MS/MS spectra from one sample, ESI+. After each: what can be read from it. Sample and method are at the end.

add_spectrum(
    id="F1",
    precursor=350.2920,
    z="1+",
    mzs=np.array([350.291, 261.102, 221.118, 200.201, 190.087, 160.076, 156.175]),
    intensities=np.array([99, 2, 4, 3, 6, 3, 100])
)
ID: Fragments with one fitting formula: 156.175 C10H22N+. Candidate ion formulas, none certain: C18H40NO5+ 0.76. tR 270 s.

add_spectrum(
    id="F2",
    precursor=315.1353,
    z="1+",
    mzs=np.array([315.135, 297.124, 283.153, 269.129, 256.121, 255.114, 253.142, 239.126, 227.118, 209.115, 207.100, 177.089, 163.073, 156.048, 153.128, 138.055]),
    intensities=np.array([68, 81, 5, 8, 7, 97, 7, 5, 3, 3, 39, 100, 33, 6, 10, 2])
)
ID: Ion C17H19N2O4+, likely [M+H]+ of C17H18N2O4; structure open. tR 271 s.

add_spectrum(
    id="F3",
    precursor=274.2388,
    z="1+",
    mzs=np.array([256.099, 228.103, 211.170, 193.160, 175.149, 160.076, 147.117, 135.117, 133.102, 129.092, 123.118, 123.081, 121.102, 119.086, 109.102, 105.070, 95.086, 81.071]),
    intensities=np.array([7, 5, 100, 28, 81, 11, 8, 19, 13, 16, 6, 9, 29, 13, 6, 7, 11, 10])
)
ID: Ion C15H32NO3+, likely [M+NH4]+ of C15H28O3; structure open. (p = 0.71). tR 272 s.
Peak formulas, by exact mass: 211.170 = C13H23O2+ (loss of C2H9NO); 193.160 = C13H21O+ (loss of C2H11NO2); 175.149 = C13H19+ (loss of C2H13NO3); 147.117 = C11H15+; 135.117 = C10H15+; 133.102 = C10H13+; 129.092 = C7H13O2+; 123.118 = C9H15+; 123.081 = C8H11O+; 121.102 = C9H13+; 119.086 = C9H11+; 109.102 = C8H13+; 105.070 = C8H9+; 95.086 = C7H11+; 81.071 = C6H9+

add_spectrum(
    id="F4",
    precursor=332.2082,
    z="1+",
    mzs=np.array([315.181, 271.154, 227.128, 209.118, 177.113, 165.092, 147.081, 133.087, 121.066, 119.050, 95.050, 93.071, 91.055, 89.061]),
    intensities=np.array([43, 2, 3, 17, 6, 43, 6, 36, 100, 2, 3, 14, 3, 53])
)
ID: Likely 2-[2-[2-[2-(2-phenoxyethoxy)ethoxy]ethoxy]ethoxy]ethanol, OCCOCCOCCOCCOCCOc1ccccc1 (C16H26O6, [M+NH4]+). Class: Phenol ethers. (p = 0.76). tR 274 s.
Structure candidates for C16H26O6 [M+NH4]+, most likely first: 2-[2-[2-[2-(2-phenoxyethoxy)ethoxy]ethoxy]ethoxy]ethanol, OCCOCCOCCOCCOCCOc1ccccc1 0.76; none of these 0.24
Peak formulas, by exact mass: 315.181 = C16H27O6+ (loss of NH3); 177.113 = C8H17O4+ from *CCOCCOCCOCCO; 165.092 = C10H13O2+ from *CCOCCOc1ccccc1; 147.081 = C10H11O+; 133.087 = C6H13O3+ from *CCOCCOCCO; 121.066 = C8H9O+ from *CCOc1ccccc1; 93.071 = C7H9+; 89.061 = C4H9O2+ from *CCOCCO

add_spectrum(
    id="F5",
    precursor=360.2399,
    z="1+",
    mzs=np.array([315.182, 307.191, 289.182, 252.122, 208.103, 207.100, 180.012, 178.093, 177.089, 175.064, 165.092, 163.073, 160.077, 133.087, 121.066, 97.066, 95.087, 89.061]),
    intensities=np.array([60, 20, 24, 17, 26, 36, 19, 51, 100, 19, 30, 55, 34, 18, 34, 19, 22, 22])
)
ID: Mass differences fit C2H7N to 315.182. Fragments with one fitting formula: 133.087 C6H13O3+, 121.066 C8H9O+, 97.066 C6H9O+, 95.087 C7H11+, 89.061 C4H9O2+. Commonly read as 133.087 (polyethylene glycol unit), 89.061 (polyethylene glycol unit), though other structures fit. tR 274 s.

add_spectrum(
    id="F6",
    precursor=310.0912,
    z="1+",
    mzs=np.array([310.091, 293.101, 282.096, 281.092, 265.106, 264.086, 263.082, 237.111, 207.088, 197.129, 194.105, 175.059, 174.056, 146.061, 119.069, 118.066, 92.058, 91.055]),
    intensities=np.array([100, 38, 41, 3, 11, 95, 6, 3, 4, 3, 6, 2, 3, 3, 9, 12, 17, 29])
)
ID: Mass differences fit CO to 282.096, CH2O2 to 264.086. Fragments with one fitting formula: 118.066 C8H8N+, 91.055 C7H7+. Commonly read as 91.055 (benzyl or tropylium), though other structures fit. tR 276 s.

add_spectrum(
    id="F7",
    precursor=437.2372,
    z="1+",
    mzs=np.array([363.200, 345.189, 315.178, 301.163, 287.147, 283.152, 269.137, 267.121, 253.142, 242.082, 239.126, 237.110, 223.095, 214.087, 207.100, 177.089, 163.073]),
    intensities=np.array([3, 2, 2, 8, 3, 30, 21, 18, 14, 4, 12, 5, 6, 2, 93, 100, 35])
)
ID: Not annotated. tR 276 s.

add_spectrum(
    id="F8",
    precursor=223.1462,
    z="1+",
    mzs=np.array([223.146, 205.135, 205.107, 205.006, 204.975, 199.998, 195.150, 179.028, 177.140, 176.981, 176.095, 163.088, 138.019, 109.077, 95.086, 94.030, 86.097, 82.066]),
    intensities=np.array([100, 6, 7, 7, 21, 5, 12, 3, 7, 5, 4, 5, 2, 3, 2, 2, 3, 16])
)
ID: Mass differences fit H2O to 205.135, CH2O2 to 177.140. Fragments with one fitting formula: 109.077 C6H9N2+, 95.086 C7H11+, 94.030 C5H4NO+, 86.097 C5H12N+, 82.066 C5H8N+. Commonly read as 86.097 (leucine or isoleucine immonium), though other structures fit. tR 277 s.

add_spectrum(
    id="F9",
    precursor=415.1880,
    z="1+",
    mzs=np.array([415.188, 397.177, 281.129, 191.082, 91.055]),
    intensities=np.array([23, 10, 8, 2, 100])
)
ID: Tentatively Cc1cc2c(cc1C)n(CC(O)C(O)C(O)CO)c(=O)c(=O)n2Cc1ccccc1 or a related isomer (C22H26N2O6, [M+H]+). (p = 0.51). tR 278 s.
Structure candidates for C22H26N2O6 [M+H]+, most likely first: Cc1cc2c(cc1C)n(CC(O)C(O)C(O)CO)c(=O)c(=O)n2Cc1ccccc1 0.22; none of these 0.78
Peak formulas, by exact mass: 415.188 = C22H27N2O6+ precursor; 397.177 = C22H25N2O5+ (loss of H2O); 281.129 = C17H17N2O2+; 91.055 = C7H7+

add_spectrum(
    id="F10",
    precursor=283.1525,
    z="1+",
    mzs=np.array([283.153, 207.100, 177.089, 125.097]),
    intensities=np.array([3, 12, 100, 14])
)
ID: Fragments with one fitting formula: 125.097 C8H13O+. tR 279 s.

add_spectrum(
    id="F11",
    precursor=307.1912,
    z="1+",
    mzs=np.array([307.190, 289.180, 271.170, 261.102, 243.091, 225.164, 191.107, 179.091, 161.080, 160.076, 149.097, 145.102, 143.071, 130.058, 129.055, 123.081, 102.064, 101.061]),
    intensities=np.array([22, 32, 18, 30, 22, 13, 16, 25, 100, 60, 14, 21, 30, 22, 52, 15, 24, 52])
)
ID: Tentative composition C18H27O4+. tR 280 s.

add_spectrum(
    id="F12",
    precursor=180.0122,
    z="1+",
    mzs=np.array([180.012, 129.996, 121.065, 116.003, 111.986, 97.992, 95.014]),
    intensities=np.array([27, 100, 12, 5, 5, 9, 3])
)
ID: Tentative composition C8H6NO2S+. (p = 0.52). tR 280 s.
Structure candidates for C8H5NO2S [M+H]+, most likely first: furan-3-yl(1,3-thiazol-4-yl)methanone, O=C(c1ccoc1)c1cscn1 0.20; none of these 0.80
Peak formulas, by exact mass: 180.012 = C8H6NO2S+ precursor; 129.996 = C4H4NO2S+ (loss of C4H2); 111.986 = C4H2NOS+ (loss of C4H4O)

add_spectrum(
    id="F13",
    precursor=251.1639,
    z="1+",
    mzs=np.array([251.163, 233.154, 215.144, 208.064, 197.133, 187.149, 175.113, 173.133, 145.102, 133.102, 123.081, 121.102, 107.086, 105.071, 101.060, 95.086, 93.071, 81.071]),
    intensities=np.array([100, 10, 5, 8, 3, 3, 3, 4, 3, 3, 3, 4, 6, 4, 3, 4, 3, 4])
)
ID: Mass differences fit H2O to 233.154, 2 H2O to 215.144, 3 H2O to 197.133, CH2O2 + H2O to 187.149. Fragments with one fitting formula: 173.133 C13H17+, 145.102 C11H13+, 133.102 C10H13+, 123.081 C8H11O+, 121.102 C9H13+, 107.086 C8H11+, 105.071 C8H9+, 101.060 C5H9O2+, 95.086 C7H11+, 93.071 C7H9+, 81.071 C6H9+. tR 281 s.

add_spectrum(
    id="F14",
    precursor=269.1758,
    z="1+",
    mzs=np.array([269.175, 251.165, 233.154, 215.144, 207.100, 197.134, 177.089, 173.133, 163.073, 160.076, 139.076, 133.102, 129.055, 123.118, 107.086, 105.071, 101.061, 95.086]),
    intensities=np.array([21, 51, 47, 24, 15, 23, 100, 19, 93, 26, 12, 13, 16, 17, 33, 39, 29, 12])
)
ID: Tentative composition C15H25O4+. (p = 0.55). tR 281 s.
Peak formulas, by exact mass: 269.175 = C15H25O4+ precursor; 251.165 = C15H23O3+ (loss of H2O); 233.154 = C15H21O2+ (loss of 2 H2O); 215.144 = C15H19O+ (loss of 3 H2O); 197.134 = C15H17+ (loss of H8O4); 173.133 = C13H17+ (loss of C2H8O4); 139.076 = C8H11O2+; 133.102 = C10H13+; 129.055 = C6H9O3+; 123.118 = C9H15+; 107.086 = C8H11+; 105.071 = C8H9+; 101.061 = C5H9O2+; 95.086 = C7H11+

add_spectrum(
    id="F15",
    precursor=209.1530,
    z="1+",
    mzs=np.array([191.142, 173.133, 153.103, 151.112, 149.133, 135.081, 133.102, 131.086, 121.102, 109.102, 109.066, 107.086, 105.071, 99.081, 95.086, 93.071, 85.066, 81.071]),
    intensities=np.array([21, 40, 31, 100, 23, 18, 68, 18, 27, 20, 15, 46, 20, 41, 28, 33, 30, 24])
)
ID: Mass differences fit H2O to 191.142, 2 H2O to 173.133, C2H4O2 to 149.133. Fragments with one fitting formula: 151.112 C10H15O+, 149.133 C11H17+, 135.081 C9H11O+, 133.102 C10H13+, 121.102 C9H13+, 109.102 C8H13+, 109.066 C7H9O+, 107.086 C8H11+, 105.071 C8H9+, 99.081 C6H11O+, 95.086 C7H11+, 93.071 C7H9+, 85.066 C5H9O+, 81.071 C6H9+. tR 282 s.

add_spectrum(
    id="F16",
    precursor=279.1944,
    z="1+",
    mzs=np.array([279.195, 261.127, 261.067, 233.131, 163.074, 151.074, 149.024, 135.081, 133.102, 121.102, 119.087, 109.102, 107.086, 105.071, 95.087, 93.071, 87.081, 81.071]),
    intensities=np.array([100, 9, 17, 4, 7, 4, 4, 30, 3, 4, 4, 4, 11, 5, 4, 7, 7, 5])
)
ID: Tentative composition C15H28NaO3+. This ion alone may not settle the call. (p = 0.65). tR 283 s.
Peak formulas, by exact mass: 279.195 = C15H28NaO3+ precursor; 163.074 = C8H12NaO2+; 151.074 = C7H12NaO2+; 135.081 = C9H11O+; 133.102 = C10H13+; 121.102 = C9H13+; 119.087 = C9H11+; 109.102 = C8H13+; 107.086 = C8H11+; 105.071 = C8H9+; 95.087 = C7H11+; 93.071 = C7H9+; 87.081 = C5H11O+; 81.071 = C6H9+

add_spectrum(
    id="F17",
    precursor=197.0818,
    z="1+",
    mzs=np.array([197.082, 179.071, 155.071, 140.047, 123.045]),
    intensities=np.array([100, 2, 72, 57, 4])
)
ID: [M+H]+ of C10H12O4; best candidate, uncertain: 3',5'-Dimethoxy-4'-hydroxyacetophenone, COc1cc(C(C)=O)cc(OC)c1O. Class: Organooxygen compounds. (p = 0.56). tR 285 s.
Structure candidates for C10H12O4 [M+H]+, most likely first: 3',5'-Dimethoxy-4'-hydroxyacetophenone, COc1cc(C(C)=O)cc(OC)c1O 0.56; 1-(3-hydroxy-4,5-dimethoxyphenyl)ethanone, COc1cc(C(C)=O)cc(O)c1OC 0.03; none of these 0.41
Peak formulas, by exact mass: 197.082 = C10H13O4+ precursor; 155.071 = C8H11O3+ (loss of C2H2O); 140.047 = C7H8O3+•; 123.045 = C7H7O2+ (loss of C3H6O2)

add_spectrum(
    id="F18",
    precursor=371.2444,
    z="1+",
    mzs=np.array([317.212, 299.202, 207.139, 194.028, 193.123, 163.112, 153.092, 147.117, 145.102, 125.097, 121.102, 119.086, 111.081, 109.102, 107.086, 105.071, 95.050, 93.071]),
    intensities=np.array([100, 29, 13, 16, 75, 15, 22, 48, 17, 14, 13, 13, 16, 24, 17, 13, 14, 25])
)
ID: Ion C20H35O6+, likely [M+H]+ of C20H34O6; structure open. (p = 0.85). tR 285 s.
Peak formulas, by exact mass: 317.212 = C20H29O3+ (loss of 3 H2O); 299.202 = C20H27O2+ (loss of H8O4); 207.139 = C13H19O2+; 193.123 = C12H17O2+; 163.112 = C11H15O+; 153.092 = C9H13O2+; 147.117 = C11H15+; 145.102 = C11H13+; 125.097 = C8H13O+; 121.102 = C9H13+; 119.086 = C9H11+; 111.081 = C7H11O+; 109.102 = C8H13+; 107.086 = C8H11+; 105.071 = C8H9+; 95.050 = C6H7O+; 93.071 = C7H9+

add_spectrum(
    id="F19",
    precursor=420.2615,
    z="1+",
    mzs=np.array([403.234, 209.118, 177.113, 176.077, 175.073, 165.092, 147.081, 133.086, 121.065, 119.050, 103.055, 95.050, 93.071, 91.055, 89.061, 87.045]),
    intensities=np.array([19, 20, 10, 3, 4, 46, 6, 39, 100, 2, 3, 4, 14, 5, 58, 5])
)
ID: Likely OCCOCCOCCOCCOCCOCCOCCOc1ccccc1 (C20H34O8, [M+NH4]+). Class: Phenol ethers. (p = 0.78). tR 286 s.
Structure candidates for C20H34O8 [M+NH4]+, most likely first: OCCOCCOCCOCCOCCOCCOCCOc1ccccc1 0.78; none of these 0.22
Peak formulas, by exact mass: 403.234 = C20H35O8+ (loss of NH3); 209.118 = C12H17O3+ from *CCOCCOCCOc1ccccc1; 177.113 = C8H17O4+ from *CCOCCOCCOCCO; 165.092 = C10H13O2+ from *CCOCCOc1ccccc1; 147.081 = C10H11O+; 133.086 = C6H13O3+ from *CCOCCOCCO; 121.065 = C8H9O+ from *CCOc1ccccc1; 93.071 = C7H9+; 91.055 = C7H7+; 89.061 = C4H9O2+ from *CCOCCO; 87.045 = C4H7O2+

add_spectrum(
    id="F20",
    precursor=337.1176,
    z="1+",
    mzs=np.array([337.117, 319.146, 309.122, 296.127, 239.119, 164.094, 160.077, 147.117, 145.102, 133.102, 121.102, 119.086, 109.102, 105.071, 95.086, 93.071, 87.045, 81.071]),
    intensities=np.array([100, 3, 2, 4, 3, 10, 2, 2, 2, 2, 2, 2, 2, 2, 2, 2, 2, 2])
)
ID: Tentative composition C17H18N2NaO4+. This ion alone may not settle the call. (p = 0.73). tR 287 s.
Peak formulas, by exact mass: 337.117 = C17H18N2NaO4+ precursor; 309.122 = C16H18N2NaO3+ (loss of CO); 239.119 = C15H15N2O+ (loss of C2H3NaO3); 160.077 = C10H10NO+; 147.117 = C11H15+; 145.102 = C11H13+; 133.102 = C10H13+; 121.102 = C9H13+; 119.086 = C9H11+; 109.102 = C8H13+; 105.071 = C8H9+; 95.086 = C7H11+; 93.071 = C7H9+; 87.045 = C4H7O2+; 81.071 = C6H9+

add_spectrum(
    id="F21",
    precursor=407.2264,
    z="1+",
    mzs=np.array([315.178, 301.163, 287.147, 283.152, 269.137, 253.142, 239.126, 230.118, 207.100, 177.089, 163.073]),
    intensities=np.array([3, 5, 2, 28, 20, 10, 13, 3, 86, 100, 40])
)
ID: Ion C15H31N6O7+, likely [M+H]+ of C15H30N6O7; structure open. (p = 0.75). tR 288 s.
Structure candidates for C15H30N6O7 [M+H]+, most likely first: COCOCN(COC)c1nc(N(CO)COC)nc(N(COC)COC)n1 0.49; none of these 0.51
Peak formulas, by exact mass: 301.163 = C11H21N6O4+; 283.152 = C10H23N2O7+; 269.137 = C9H21N2O7+; 253.142 = C9H21N2O6+; 239.126 = C8H19N2O6+; 207.100 = C8H11N6O+; 177.089 = C7H9N6+; 163.073 = C6H7N6+

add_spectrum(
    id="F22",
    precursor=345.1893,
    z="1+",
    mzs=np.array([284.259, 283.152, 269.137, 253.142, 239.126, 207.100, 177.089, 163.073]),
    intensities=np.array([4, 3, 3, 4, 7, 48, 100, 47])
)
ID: Candidate ion formulas, none certain: C15H30NaO7+ 0.36. tR 288 s.

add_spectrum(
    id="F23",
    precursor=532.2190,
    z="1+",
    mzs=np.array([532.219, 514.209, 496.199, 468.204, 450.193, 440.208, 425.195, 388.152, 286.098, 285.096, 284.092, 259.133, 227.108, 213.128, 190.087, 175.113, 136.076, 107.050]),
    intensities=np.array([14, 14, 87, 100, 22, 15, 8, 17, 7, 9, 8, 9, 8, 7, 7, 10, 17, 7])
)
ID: Ion C27H34NO10+, likely [M+H]+ of C27H33NO10; structure open. (p = 0.83). tR 290 s.
Peak formulas, by exact mass: 532.219 = C27H34NO10+ precursor; 514.209 = C27H32NO9+ (loss of H2O); 496.199 = C27H30NO8+ (loss of 2 H2O); 468.204 = C26H30NO7+ (loss of CH2O2 + H2O); 450.193 = C26H28NO6+ (loss of CH6O4); 440.208 = C25H30NO6+ (loss of C2H4O4); 259.133 = C16H19O3+; 227.108 = C15H15O2+; 213.128 = C15H17O+; 190.087 = C11H12NO2+; 175.113 = C12H15O+; 136.076 = C8H10NO+; 107.050 = C7H7O+

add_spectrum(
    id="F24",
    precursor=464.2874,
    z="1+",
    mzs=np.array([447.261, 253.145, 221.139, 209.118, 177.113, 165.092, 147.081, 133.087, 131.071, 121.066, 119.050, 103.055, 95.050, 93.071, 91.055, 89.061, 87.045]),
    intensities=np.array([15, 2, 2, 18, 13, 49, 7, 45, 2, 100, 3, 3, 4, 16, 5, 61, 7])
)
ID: [M+NH4]+ of C22H38O9; best candidate, uncertain: OCCOCCOCCOCCOCCOCCOCCOCCOc1ccccc1. Class: Phenol ethers. (p = 0.68). tR 291 s.
Structure candidates for C22H38O9 [M+NH4]+, most likely first: OCCOCCOCCOCCOCCOCCOCCOCCOc1ccccc1 0.68; none of these 0.32
Peak formulas, by exact mass: 447.261 = C22H39O9+ (loss of NH3); 209.118 = C12H17O3+; 177.113 = C8H17O4+; 165.092 = C10H13O2+; 147.081 = C10H11O+; 133.087 = C6H13O3+; 121.066 = C8H9O+; 95.050 = C6H7O+; 93.071 = C7H9+; 91.055 = C7H7+; 89.061 = C4H9O2+; 87.045 = C4H7O2+

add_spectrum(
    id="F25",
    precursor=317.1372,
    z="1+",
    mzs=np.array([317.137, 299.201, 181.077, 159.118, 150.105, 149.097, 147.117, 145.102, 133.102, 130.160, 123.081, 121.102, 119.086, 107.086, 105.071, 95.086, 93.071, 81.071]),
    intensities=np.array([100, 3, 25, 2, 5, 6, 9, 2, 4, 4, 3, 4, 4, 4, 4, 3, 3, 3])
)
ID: Tentative composition C16H22NaO5+. (p = 0.60). tR 291 s.
Peak formulas, by exact mass: 317.137 = C16H22NaO5+ precursor; 159.118 = C12H15+; 150.105 = C10H14O+•; 149.097 = C10H13O+; 147.117 = C11H15+; 145.102 = C11H13+; 133.102 = C10H13+; 123.081 = C8H11O+; 121.102 = C9H13+; 119.086 = C9H11+; 107.086 = C8H11+; 105.071 = C8H9+; 95.086 = C7H11+; 93.071 = C7H9+; 81.071 = C6H9+

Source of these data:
Organisms in the study include: Epicoccum, Bacillus
Mass spectrometer: Q Exactive
Preparation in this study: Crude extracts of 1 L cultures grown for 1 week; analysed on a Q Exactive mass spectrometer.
Sample metadata: setting: light; material: crude extract of culture; time: 1 week
Dataset: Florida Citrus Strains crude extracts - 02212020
